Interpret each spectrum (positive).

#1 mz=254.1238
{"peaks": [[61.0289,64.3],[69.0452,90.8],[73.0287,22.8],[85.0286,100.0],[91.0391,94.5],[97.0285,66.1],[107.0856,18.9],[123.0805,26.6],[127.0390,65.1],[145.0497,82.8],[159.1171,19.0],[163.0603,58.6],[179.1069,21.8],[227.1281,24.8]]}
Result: C9H20NO7+; most likely C9H16O7 as [M+NH4]+. No structure assigned. Elutes at 3.2 min.
Ranked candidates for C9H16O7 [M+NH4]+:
- 2-(hydroxymethyl)-6-(oxiran-2-ylmethoxy)oxane-3,4,5-triol, OCC1OC(OCC2CO2)C(O)C(O)C1O, p=0.20
- OCC1OC(OC2CC2O)C(O)C(O)C1O, p=0.06
- CC(=O)COC1OC(CO)C(O)C(O)C1O, p=0.04
- not listed, p=0.70
Peaks:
- 61.0289 C2H5O2+
- 73.0287 C3H5O2+
- 85.0286 C4H5O2+
- 91.0391 C3H7O3+
- 97.0285 C5H5O2+
- 107.0856 C8H11+
- 123.0805 C8H11O+
- 127.0390 C6H7O3+
- 145.0497 C6H9O4+
- 163.0603 C6H11O5+

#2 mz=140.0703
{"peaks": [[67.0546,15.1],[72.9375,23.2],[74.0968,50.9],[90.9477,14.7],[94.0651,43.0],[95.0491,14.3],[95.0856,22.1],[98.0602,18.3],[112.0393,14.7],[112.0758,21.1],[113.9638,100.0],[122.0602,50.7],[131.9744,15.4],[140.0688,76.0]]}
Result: Neutral losses: H2O to 122.0602, CO to 112.0758, C2H2O to 98.0602, CH2O2 to 94.0651. By mass alone: 122.0602 C7H8NO+, 112.0758 C6H10NO+, 112.0393 C5H6NO2+, 98.0602 C5H8NO+, 95.0491 C6H7O+, 94.0651 C6H8N+, 74.0968 C4H12N+, 67.0546 C5H7+. Elutes at 3.2 min.

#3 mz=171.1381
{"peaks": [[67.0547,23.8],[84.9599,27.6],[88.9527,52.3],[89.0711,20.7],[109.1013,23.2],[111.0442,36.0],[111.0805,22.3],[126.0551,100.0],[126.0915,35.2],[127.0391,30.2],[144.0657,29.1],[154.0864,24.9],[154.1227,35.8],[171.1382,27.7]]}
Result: By mass alone: 126.0915 C7H12NO+, 111.0805 C7H11O+, 109.1013 C8H13+, 67.0547 C5H7+. Elutes at 3.3 min.

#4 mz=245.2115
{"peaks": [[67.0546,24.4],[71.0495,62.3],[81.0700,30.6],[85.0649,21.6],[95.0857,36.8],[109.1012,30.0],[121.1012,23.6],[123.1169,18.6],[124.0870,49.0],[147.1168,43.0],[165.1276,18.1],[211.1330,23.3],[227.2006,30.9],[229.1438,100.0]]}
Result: C14H29O3+; most likely C14H28O3 as [M+H]+. No structure assigned. Elutes at 3.5 min.
Peaks:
- 67.0546 C5H7+
- 71.0495 C4H7O+
- 81.0700 C6H9+
- 85.0649 C5H9O+
- 95.0857 C7H11+
- 109.1012 C8H13+
- 121.1012 C9H13+
- 123.1169 C9H15+
- 147.1168 C11H15+
- 165.1276 C11H17O+
- 227.2006 C14H27O2+

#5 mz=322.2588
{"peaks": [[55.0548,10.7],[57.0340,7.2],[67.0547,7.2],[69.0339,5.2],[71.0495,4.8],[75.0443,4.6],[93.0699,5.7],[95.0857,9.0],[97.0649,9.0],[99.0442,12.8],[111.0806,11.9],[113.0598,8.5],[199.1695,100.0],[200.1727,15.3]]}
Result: Composition C16H36NO5+; not identified further. Much of the strong signal is not assigned to this ion. Elutes at 3.5 min.

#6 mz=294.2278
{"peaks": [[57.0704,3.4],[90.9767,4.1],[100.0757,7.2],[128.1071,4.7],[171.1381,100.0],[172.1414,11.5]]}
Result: Composition C14H32NO5+; not identified further. Much of the strong signal is not assigned to this ion. Elutes at 3.5 min.

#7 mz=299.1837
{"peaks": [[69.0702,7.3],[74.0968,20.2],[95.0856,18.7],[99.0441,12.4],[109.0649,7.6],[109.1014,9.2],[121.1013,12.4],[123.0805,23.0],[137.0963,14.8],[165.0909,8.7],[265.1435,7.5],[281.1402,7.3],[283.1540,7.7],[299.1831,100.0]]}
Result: Tentatively 2-[2-(2-hydroxyethoxy)ethoxy]ethyl octanoate, CCCCCCCC(=O)OCCOCCOCCO (C14H28O5, [M+Na]+). This ion alone may not settle the call. Elutes at 3.6 min.
Peaks:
- 69.0702 C5H9+
- 95.0856 C7H11+
- 99.0441 C5H7O2+
- 109.0649 C7H9O+
- 109.1014 C8H13+
- 121.1013 C9H13+
- 123.0805 C8H11O+
- 137.0963 C9H13O+
- 299.1831 C14H28NaO5+ precursor

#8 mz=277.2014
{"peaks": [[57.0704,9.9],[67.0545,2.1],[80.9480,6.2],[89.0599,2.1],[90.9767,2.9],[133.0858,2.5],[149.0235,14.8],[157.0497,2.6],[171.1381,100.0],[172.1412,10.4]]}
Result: Tentatively 2-[2-(2-hydroxyethoxy)ethoxy]ethyl octanoate, CCCCCCCC(=O)OCCOCCOCCO (C14H28O5, [M+H]+). Class: Fatty Acyls. Elutes at 3.7 min.
Ranked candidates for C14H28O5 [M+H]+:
- 2-[2-(2-hydroxyethoxy)ethoxy]ethyl octanoate, CCCCCCCC(=O)OCCOCCOCCO, p=0.62
- not listed, p=0.38
Peaks:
- 57.0704 C4H9+
- 171.1381 C10H19O2+

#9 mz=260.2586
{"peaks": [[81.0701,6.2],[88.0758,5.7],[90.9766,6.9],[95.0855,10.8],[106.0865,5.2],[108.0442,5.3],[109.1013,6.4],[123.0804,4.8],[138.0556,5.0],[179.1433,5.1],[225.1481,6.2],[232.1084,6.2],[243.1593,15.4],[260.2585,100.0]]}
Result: By mass alone: 106.0865 C4H12NO2+, 88.0758 C4H10NO+. Elutes at 3.8 min.

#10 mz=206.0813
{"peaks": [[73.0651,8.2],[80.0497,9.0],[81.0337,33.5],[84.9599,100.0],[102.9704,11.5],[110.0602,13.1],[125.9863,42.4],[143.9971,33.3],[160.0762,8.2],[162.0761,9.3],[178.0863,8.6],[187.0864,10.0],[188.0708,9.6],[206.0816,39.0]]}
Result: Ion formula probably C11H12NO3+. This spectrum alone may not be enough to confirm it. Much of the strong signal is not assigned to this ion. Elutes at 4.0 min.

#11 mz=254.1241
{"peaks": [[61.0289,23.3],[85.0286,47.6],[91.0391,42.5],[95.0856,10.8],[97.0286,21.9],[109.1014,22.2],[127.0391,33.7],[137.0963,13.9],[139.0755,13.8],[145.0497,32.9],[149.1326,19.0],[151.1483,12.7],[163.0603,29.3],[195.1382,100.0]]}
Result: Neutral losses: C3H9NO2 to 163.0603. By mass alone: 163.0603 C6H11O5+, 91.0391 C3H7O3+, 61.0289 C2H5O2+. Elutes at 4.0 min.

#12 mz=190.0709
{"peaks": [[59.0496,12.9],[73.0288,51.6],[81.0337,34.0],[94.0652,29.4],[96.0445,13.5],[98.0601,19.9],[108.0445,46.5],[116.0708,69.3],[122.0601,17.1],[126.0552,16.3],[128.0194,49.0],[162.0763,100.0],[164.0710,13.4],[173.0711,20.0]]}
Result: C7H12NO5+; most likely C7H11NO5 as [M+H]+. No structure assigned. Elutes at 4.0 min.
Peaks:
- 59.0496 C3H7O+
- 73.0288 C3H5O2+
- 81.0337 C5H5O+
- 94.0652 C6H8N+
- 96.0445 C5H6NO+
- 98.0601 C5H8NO+
- 108.0445 C6H6NO+
- 116.0708 C5H10NO2+
- 126.0552 C6H8NO2+
- 162.0763 C6H12NO4+

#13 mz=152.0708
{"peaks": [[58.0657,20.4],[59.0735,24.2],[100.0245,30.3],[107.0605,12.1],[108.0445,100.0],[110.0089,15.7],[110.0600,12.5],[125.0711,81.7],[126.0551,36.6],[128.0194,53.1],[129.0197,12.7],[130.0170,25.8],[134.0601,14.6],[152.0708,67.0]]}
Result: C8H10NO2+; most likely C8H9NO2 as [M+H]+. No structure assigned. Elutes at 4.0 min.

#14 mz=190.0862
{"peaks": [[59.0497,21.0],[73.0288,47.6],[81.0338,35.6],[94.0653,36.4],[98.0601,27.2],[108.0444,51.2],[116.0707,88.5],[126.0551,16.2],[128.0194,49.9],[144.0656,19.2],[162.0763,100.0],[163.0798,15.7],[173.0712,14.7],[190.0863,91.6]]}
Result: Ion formula probably C11H12NO2+. Elutes at 4.0 min.

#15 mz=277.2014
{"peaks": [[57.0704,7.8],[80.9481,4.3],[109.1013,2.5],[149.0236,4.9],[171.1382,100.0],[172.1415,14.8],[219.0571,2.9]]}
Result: Tentatively 2-[2-(2-hydroxyethoxy)ethoxy]ethyl octanoate, CCCCCCCC(=O)OCCOCCOCCO (C14H28O5, [M+H]+). Class: Fatty Acyls. Elutes at 4.1 min.
Ranked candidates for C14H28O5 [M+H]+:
- 2-[2-(2-hydroxyethoxy)ethoxy]ethyl octanoate, CCCCCCCC(=O)OCCOCCOCCO, p=0.63
- not listed, p=0.37
Peaks:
- 57.0704 C4H9+
- 171.1382 C10H19O2+

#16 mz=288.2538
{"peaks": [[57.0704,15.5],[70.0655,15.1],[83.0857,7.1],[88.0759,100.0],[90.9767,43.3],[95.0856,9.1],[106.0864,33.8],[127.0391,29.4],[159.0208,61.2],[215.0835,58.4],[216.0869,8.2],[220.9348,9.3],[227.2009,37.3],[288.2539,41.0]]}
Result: Tentatively Lauryl diethanolamide, CCCCCCCCCCCC(=O)N(CCO)CCO or a related isomer (C16H33NO3, [M+H]+). Elutes at 4.2 min.
Ranked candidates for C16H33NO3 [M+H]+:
- Lauryl diethanolamide, CCCCCCCCCCCC(=O)N(CCO)CCO, p=0.62
- not listed, p=0.38
Peaks:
- 57.0704 C4H9+
- 70.0655 C4H8N+
- 83.0857 C6H11+
- 88.0759 C4H10NO+
- 95.0856 C7H11+
- 106.0864 C4H12NO2+
- 227.2009 C14H27O2+
- 288.2539 C16H34NO3+ precursor

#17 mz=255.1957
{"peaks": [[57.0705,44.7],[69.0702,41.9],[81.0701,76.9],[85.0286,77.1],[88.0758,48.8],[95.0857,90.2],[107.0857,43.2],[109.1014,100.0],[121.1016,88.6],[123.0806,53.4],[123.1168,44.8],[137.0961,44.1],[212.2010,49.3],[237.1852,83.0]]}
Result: Neutral losses: H2O to 237.1852. By mass alone: 137.0961 C9H13O+, 123.1168 C9H15+, 123.0806 C8H11O+, 121.1016 C9H13+, 109.1014 C8H13+, 107.0857 C8H11+, 95.0857 C7H11+, 85.0286 C4H5O2+, 81.0701 C6H9+, 69.0702 C5H9+, 57.0705 C4H9+. Elutes at 4.3 min.

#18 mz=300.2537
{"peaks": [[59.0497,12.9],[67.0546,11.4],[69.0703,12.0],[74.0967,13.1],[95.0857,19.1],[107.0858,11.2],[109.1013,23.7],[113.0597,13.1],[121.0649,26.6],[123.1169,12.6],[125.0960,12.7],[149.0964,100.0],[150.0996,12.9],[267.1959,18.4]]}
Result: C17H34NO3+; most likely C17H30O3 as [M+NH4]+. No structure assigned. Elutes at 4.4 min.
Peaks:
- 59.0497 C3H7O+
- 67.0546 C5H7+
- 69.0703 C5H9+
- 95.0857 C7H11+
- 107.0858 C8H11+
- 109.1013 C8H13+
- 113.0597 C6H9O2+
- 121.0649 C8H9O+
- 123.1169 C9H15+
- 125.0960 C8H13O+
- 149.0964 C10H13O+

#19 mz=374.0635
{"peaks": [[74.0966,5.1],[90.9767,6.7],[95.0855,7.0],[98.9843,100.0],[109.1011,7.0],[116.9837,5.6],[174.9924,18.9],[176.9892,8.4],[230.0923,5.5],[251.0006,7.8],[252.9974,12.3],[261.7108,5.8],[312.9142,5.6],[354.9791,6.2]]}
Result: By mass alone: 109.1011 C8H13+, 95.0855 C7H11+, 74.0966 C4H12N+. Elutes at 4.4 min.

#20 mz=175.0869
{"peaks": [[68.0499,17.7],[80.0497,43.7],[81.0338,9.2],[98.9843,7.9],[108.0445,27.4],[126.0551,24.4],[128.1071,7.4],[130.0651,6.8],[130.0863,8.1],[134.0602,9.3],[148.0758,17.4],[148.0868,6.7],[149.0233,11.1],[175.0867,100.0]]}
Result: C10H11N2O+; most likely C10H10N2O as [M+H]+. No structure assigned. Elutes at 4.5 min.
Peaks:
- 68.0499 C4H6N+
- 80.0497 C5H6N+
- 81.0338 C5H5O+
- 108.0445 C6H6NO+
- 130.0651 C9H8N+
- 134.0602 C8H8NO+
- 148.0758 C9H10NO+
- 175.0867 C10H11N2O+ precursor

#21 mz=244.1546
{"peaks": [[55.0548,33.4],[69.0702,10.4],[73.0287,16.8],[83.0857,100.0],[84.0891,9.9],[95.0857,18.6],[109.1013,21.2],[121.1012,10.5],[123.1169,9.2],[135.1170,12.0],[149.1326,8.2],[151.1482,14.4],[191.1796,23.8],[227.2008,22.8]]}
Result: Tentatively 1,6-Bis(acryloyloxy)hexane, C=CC(=O)OCCCCCCOC(=O)C=C (C12H18O4, [M+NH4]+). Elutes at 4.6 min.
Ranked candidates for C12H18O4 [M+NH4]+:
- 1,6-Bis(acryloyloxy)hexane, C=CC(=O)OCCCCCCOC(=O)C=C, p=0.58
- (3-methyl-5-prop-2-enoyloxypentyl) prop-2-enoate, C=CC(=O)OCCC(C)CCOC(=O)C=C, p=0.07
- 2-prop-2-enoyloxyhexyl prop-2-enoate, C=CC(=O)OCC(CCCC)OC(=O)C=C, p=0.04
- 5-prop-2-enoyloxyhexyl prop-2-enoate, C=CC(=O)OCCCCC(C)OC(=O)C=C, p=0.03
- not listed, p=0.28
Peaks:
- 55.0548 C4H7+
- 69.0702 C5H9+
- 73.0287 C3H5O2+
- 83.0857 C6H11+
- 95.0857 C7H11+
- 109.1013 C8H13+
- 121.1012 C9H13+
- 123.1169 C9H15+
- 135.1170 C10H15+
- 149.1326 C11H17+
- 151.1482 C11H19+

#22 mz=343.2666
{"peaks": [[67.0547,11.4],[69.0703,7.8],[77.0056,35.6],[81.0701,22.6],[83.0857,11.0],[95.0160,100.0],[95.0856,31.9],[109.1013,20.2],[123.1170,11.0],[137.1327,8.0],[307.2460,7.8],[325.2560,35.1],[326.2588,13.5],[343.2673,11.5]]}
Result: C20H39O2S+; most likely C20H38O2S as [M+H]+. No structure assigned. Elutes at 4.6 min.
Ranked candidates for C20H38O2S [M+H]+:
- CCCCCC=CCC=CCCCCCCCCS(=O)CCO (in silico), p=0.18
- not listed, p=0.82
Peaks:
- 67.0547 C5H7+
- 69.0703 C5H9+
- 77.0056 C2H5OS+
- 81.0701 C6H9+
- 83.0857 C6H11+
- 95.0160 C2H7O2S+
- 95.0856 C7H11+
- 109.1013 C8H13+
- 123.1170 C9H15+
- 137.1327 C10H17+
- 307.2460 C20H35S+
- 325.2560 C20H37OS+
- 343.2673 C20H39O2S+ precursor

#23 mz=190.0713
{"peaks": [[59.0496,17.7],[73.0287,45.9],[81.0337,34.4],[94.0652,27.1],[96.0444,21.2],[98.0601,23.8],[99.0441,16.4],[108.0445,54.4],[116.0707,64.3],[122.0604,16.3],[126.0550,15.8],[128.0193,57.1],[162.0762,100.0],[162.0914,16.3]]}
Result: C7H12NO5+; most likely C7H11NO5 as [M+H]+. No structure assigned. Elutes at 4.8 min.
Peaks:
- 59.0496 C3H7O+
- 73.0287 C3H5O2+
- 81.0337 C5H5O+
- 94.0652 C6H8N+
- 96.0444 C5H6NO+
- 98.0601 C5H8NO+
- 99.0441 C5H7O2+
- 108.0445 C6H6NO+
- 116.0707 C5H10NO2+
- 126.0550 C6H8NO2+
- 162.0762 C6H12NO4+

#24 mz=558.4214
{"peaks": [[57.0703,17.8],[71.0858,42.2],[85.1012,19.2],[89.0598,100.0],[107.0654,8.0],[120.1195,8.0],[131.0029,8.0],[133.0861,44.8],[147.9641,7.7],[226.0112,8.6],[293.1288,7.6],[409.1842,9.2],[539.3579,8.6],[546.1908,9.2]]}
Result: Tentatively CCCCCCCCCOCCOCCOCCOCCOCCOCCOCCOCCOCCO (C27H56O10, [M+NH4]+). Elutes at 4.8 min.
Ranked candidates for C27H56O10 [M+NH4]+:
- CCCCCCCCCOCCOCCOCCOCCOCCOCCOCCOCCOCCO, p=0.60
- not listed, p=0.40
Peaks:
- 57.0703 C4H9+
- 71.0858 C5H11+
- 85.1012 C6H13+
- 89.0598 C4H9O2+
- 133.0861 C6H13O3+

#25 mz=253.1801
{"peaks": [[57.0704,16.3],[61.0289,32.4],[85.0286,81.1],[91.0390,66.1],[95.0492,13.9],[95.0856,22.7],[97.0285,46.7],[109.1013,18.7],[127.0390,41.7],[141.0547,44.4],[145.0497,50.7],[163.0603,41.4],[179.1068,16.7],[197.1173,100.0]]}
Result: Neutral losses: C4H8 to 197.1173. Tentative formulas, best first: C15H25O3+ 0.69. Under C15H25O3+: peaks explained: 197.1173 C11H17O3+, 179.1068 C11H15O2+, 141.0547 C7H9O3+, 127.0390 C6H7O3+, 109.1013 C8H13+, 97.0285 C5H5O2+, 95.0856 C7H11+, 95.0492 C6H7O+, 91.0390 C3H7O3+, 85.0286 C4H5O2+, 61.0289 C2H5O2+, 57.0704 C4H9+. Elutes at 4.8 min.

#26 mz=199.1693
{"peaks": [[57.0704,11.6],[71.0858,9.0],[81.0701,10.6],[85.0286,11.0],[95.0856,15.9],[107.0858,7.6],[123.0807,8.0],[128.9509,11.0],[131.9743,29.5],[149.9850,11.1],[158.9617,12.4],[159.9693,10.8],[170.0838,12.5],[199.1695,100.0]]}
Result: Ion formula probably C12H23O2+. Elutes at 4.8 min.

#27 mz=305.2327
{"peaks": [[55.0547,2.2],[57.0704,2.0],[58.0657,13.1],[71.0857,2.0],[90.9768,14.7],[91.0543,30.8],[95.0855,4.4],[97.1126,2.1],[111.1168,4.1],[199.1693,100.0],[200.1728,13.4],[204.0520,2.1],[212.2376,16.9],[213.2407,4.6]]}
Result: Tentatively 2-[2-(2-hydroxyethoxy)ethoxy]ethyl decanoate, CCCCCCCCCC(=O)OCCOCCOCCO or a related isomer (C16H32O5, [M+H]+). Elutes at 4.9 min.
Ranked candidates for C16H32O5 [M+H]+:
- 2-[2-(2-hydroxyethoxy)ethoxy]ethyl decanoate, CCCCCCCCCC(=O)OCCOCCOCCO, p=0.40
- not listed, p=0.60
Peaks:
- 91.0543 C7H7+
- 95.0855 C7H11+
- 111.1168 C8H15+
- 199.1693 C12H23O2+

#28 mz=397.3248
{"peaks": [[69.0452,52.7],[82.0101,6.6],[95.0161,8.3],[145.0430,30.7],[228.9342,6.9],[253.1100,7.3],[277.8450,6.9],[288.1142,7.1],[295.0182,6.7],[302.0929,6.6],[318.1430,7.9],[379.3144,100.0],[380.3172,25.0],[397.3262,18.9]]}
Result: Neutral losses: H2O to 379.3144. By mass alone: 69.0452 C3H5N2+. Tentative formulas, best first: C23H45N2OS+ 0.15. Elutes at 4.9 min.

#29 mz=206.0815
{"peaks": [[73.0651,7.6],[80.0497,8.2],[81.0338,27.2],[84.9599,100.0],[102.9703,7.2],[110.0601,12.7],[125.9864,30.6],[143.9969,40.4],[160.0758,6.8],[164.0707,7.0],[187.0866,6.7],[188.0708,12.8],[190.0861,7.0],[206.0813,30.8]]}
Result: Ion formula probably C11H12NO3+. This spectrum alone may not be enough to confirm it. Much of the strong signal is not assigned to this ion. Elutes at 4.9 min.

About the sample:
Acquired on: Q Exactive
Method: no injection blank
Run type: blank
Accession: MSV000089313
